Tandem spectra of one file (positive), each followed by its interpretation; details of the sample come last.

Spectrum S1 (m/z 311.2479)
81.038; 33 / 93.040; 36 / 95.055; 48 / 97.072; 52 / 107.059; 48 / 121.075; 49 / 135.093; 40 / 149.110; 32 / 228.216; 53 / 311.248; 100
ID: No annotation. Observed at 406 s.

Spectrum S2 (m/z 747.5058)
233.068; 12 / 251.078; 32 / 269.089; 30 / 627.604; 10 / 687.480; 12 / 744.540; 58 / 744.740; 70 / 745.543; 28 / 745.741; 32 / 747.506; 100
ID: Unknown. Observed at 433 s.

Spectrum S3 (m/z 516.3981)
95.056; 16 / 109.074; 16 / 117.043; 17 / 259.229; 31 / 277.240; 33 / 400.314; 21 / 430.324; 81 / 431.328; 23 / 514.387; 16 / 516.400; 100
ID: Unassigned. Observed at 270 s.

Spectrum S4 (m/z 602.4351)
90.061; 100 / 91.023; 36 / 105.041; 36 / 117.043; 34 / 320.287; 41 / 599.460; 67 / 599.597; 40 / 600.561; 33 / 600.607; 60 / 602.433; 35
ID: No annotation. Observed at 454 s.

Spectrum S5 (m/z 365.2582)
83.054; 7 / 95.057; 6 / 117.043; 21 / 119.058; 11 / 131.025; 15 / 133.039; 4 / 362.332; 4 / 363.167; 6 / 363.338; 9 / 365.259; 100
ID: No confident match or formula. Observed at 261 s.

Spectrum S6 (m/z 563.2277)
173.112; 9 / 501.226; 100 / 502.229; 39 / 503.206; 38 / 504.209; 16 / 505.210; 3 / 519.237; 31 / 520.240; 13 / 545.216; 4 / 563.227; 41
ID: Precursor loses CO2 to 519.237, C2H4O2 to 503.206. Observed at 323 s.

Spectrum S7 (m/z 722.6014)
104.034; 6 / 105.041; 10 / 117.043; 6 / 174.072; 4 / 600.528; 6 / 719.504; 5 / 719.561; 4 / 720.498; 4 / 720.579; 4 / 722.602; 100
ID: Fragments with one fitting formula: 104.034 C3H6NO3+. Observed at 376 s.

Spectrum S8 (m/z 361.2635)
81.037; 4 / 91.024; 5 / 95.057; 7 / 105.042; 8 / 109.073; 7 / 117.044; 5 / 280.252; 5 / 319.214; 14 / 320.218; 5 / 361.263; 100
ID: Unassigned. Observed at 309 s.

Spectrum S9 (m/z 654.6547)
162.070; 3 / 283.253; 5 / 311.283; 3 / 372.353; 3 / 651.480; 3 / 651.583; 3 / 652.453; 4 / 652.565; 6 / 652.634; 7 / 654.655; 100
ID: No annotation. Observed at 426 s.

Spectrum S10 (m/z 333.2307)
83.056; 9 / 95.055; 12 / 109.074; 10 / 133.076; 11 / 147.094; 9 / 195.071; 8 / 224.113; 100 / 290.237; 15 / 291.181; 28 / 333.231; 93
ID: Fragments with one fitting formula: 133.076 C8H9N2+. Observed at 268 s.

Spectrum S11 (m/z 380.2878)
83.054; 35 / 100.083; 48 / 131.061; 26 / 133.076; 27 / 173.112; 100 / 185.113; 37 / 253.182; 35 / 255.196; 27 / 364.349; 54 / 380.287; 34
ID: Fragments with one fitting formula: 133.076 C8H9N2+, 131.061 C8H7N2+. Observed at 272 s.

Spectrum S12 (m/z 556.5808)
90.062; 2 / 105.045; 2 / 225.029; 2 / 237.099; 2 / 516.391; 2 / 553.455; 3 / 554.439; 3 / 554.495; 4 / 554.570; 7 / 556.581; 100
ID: Ion formula probably C39H74N+. This scan alone may not settle the call. Observed at 513 s.

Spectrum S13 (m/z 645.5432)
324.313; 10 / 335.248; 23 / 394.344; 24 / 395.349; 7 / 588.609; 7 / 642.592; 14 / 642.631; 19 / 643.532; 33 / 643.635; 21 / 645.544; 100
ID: Unknown. Observed at 521 s.

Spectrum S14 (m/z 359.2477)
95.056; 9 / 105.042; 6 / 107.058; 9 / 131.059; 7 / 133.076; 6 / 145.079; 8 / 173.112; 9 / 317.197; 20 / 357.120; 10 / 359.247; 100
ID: Fragments with one fitting formula: 133.076 C8H9N2+. Observed at 289 s.

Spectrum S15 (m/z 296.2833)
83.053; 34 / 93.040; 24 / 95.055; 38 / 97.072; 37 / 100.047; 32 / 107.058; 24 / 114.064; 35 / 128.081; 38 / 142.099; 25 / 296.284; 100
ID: Unknown. Observed at 289 s.

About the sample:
Organism or sample type: Moorena bouillonii
MS platform: impact HD
Sample metadata: material: cyanobacterial biomass; shrimp association: nonshrimp; latitude and longitude as deposited: 13.44 N, 144.64 E; setting: Guam; extract: dichloromethane-methanol (2:1)
Title: Moorena bouillonii extracts
